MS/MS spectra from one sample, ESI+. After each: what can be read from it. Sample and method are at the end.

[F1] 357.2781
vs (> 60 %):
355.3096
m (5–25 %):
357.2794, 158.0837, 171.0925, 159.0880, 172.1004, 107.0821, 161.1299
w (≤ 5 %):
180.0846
Best ion formula, uncertain: C24H37O2+. A better scan would help confirm this. Some main peaks are unassigned, so the spectrum may be mixed. It comes off at 8.6 min.

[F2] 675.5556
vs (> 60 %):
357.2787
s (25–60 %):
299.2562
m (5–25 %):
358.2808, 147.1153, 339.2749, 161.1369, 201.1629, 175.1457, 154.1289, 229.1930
Best ion formula, uncertain: C42H75O6+. A better scan would help confirm this. It comes off at 8.6 min.
Fragment ions: m/z 357.2787 C24H37O2+ | m/z 299.2562 C18H35O3+ | m/z 229.1930 C17H25+ | m/z 201.1629 C15H21+ | m/z 147.1153 C11H15+

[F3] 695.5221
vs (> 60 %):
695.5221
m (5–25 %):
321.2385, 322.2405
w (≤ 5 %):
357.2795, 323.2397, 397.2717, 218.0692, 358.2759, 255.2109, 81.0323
Best ion formula, uncertain: C42H72NaO6+. This ion alone may not settle the call. It comes off at 8.6 min.
Fragment ions: m/z 695.5221 precursor | m/z 397.2717 C26H37O3+ | m/z 323.2397 C16H35O6+ | m/z 321.2385 C18H34NaO3+ | m/z 81.0323 C5H5O+

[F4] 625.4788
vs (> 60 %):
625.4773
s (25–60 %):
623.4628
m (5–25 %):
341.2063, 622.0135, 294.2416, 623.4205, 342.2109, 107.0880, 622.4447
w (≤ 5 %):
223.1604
No annotation. It comes off at 8.7 min.

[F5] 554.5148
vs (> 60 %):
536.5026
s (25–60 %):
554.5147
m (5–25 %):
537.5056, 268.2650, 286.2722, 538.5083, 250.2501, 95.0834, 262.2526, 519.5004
A weak lead: Cer 34:1;O3, C34H67NO4, [M+H]+. It comes off at 8.7 min.
Fragment ions: m/z 554.5147 precursor | m/z 536.5026 C34H66NO3+ | m/z 286.2722 C17H36NO2+ | m/z 262.2526 C18H32N+ | m/z 250.2501 C17H32N+

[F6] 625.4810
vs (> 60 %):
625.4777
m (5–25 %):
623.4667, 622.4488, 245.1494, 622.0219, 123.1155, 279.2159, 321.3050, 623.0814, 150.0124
Fragments with one fitting formula: 123.1155 C9H15+. It comes off at 8.7 min.

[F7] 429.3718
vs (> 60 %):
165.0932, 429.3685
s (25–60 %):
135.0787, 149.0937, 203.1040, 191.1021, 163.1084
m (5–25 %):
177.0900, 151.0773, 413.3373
Composition C29H49O2+; not identified further. Some main peaks are unassigned, so the spectrum may be mixed. It comes off at 8.7 min.

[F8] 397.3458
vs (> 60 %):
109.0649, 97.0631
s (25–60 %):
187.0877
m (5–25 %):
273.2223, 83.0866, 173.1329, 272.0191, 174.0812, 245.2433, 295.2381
Best ion formula, uncertain: C28H45O+. It comes off at 8.7 min.

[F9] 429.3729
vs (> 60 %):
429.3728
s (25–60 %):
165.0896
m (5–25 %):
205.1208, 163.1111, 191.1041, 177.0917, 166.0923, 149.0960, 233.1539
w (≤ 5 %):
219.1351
Composition C29H49O2+; not identified further. A better scan would help confirm this. It comes off at 8.7 min.
Fragment ions: m/z 429.3728 precursor | m/z 205.1208 C13H17O2+ | m/z 165.0896 C10H13O2+ | m/z 163.1111 C11H15O+ | m/z 149.0960 C10H13O+

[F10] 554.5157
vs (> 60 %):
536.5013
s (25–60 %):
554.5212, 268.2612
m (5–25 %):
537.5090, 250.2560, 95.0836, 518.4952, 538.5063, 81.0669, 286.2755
Best ion formula, uncertain: C34H68NO4+. A better scan would help confirm this. It comes off at 8.7 min.
Fragment ions: m/z 536.5013 C34H66NO3+ | m/z 268.2612 C17H34NO+

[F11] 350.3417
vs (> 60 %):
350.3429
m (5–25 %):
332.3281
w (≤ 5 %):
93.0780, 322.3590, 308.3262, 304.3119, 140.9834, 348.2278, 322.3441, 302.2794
Precursor loses CO to 322.3441. It comes off at 8.6 min.

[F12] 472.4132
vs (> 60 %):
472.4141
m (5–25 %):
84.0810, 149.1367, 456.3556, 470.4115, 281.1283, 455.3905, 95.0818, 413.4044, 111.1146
Best ion formula, uncertain: C31H54NO2+. A better scan would help confirm this. It comes off at 8.8 min.

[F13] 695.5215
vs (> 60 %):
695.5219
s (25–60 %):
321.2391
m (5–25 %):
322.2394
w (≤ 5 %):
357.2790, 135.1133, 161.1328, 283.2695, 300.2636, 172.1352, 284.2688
Best ion formula, uncertain: C42H72NaO6+. This ion alone may not settle the call. It comes off at 8.6 min.

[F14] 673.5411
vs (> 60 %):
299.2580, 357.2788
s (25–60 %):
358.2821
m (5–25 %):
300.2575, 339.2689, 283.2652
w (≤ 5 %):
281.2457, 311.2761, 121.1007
Best ion formula, uncertain: C42H73O6+. A better scan would help confirm this. It comes off at 8.6 min.

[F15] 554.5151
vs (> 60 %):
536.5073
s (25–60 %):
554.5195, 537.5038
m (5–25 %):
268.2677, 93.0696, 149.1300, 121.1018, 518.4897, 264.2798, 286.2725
Precursor loses 2 H2O to 518.4897. Fragments with one fitting formula: 93.0696 C7H9+. It comes off at 8.7 min.

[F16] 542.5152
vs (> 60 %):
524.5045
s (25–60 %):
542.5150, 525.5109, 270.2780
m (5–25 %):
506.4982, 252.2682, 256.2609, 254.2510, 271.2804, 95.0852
Composition C33H68NO4+; not identified further. A better scan would help confirm this. It comes off at 8.7 min.

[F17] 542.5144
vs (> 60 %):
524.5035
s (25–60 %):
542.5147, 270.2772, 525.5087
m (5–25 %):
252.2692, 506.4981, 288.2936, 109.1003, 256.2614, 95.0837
Composition C33H68NO4+; not identified further. A better scan would help confirm this. It comes off at 8.7 min.

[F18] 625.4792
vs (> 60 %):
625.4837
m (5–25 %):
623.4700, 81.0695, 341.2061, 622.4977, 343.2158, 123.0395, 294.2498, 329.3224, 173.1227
Fragments with one fitting formula: 81.0695 C6H9+. It comes off at 8.7 min.

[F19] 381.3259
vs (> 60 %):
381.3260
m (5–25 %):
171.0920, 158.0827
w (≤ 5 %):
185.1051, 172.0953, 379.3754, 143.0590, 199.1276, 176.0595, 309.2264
Best ion formula, uncertain: C26H41N2+. A better scan would help confirm this. It comes off at 8.6 min.

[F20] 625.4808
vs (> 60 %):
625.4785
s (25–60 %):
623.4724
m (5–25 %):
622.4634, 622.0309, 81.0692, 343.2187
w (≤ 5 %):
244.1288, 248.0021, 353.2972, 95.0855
Fragments with one fitting formula: 95.0855 C7H11+, 81.0692 C6H9+. It comes off at 8.8 min.

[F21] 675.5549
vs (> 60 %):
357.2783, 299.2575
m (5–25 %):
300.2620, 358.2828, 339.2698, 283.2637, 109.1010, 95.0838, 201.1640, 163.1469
Best ion formula, uncertain: C42H75O6+. A better scan would help confirm this. It comes off at 8.6 min.
Fragment ions: m/z 357.2783 C24H37O2+ | m/z 299.2575 C18H35O3+ | m/z 163.1469 C12H19+ | m/z 109.1010 C8H13+

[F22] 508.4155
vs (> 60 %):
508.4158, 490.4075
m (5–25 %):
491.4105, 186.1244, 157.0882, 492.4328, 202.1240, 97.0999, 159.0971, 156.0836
Fragments with one fitting formula: 97.0999 C7H13+. It comes off at 8.7 min.

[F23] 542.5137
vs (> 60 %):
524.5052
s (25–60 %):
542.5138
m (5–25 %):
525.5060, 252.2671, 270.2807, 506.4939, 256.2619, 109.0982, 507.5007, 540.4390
Composition C33H68NO4+; not identified further. A better scan would help confirm this. It comes off at 8.7 min.

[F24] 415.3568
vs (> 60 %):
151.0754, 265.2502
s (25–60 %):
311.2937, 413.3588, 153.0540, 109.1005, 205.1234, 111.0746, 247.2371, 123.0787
Best ion formula, uncertain: C28H47O2+. It comes off at 8.6 min.

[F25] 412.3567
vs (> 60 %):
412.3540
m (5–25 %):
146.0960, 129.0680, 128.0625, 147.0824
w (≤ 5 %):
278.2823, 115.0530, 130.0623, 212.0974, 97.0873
Best ion formula, uncertain: C28H46NO+. It comes off at 8.6 min.

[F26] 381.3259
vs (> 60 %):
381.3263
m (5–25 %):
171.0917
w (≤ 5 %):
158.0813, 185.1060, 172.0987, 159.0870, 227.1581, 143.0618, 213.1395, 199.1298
Best ion formula, uncertain: C26H41N2+. A better scan would help confirm this. It comes off at 8.6 min.

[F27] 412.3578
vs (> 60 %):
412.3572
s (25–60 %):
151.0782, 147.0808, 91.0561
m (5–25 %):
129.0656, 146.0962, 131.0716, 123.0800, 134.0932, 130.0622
Best ion formula, uncertain: C28H46NO+. A better scan would help confirm this. It comes off at 8.6 min.

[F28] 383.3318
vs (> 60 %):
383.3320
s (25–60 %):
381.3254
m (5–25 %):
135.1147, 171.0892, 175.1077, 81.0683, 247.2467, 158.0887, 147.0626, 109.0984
Unassigned. It comes off at 8.8 min.

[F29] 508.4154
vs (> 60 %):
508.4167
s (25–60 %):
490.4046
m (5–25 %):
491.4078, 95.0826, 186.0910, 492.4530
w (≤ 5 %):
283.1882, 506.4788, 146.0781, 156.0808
Precursor loses H2O to 490.4046. It comes off at 8.7 min.

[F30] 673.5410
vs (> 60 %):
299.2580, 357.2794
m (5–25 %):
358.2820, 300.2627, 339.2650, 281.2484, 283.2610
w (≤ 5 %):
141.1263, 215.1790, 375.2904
Best ion formula, uncertain: C42H73O6+. A better scan would help confirm this. It comes off at 8.6 min.

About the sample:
Source: Homo sapiens
Instrument: maXis
Method: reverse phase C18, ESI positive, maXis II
Clinical group: healthy
Extract: methanol-water (1:1)
Material: feces
Study: twin study
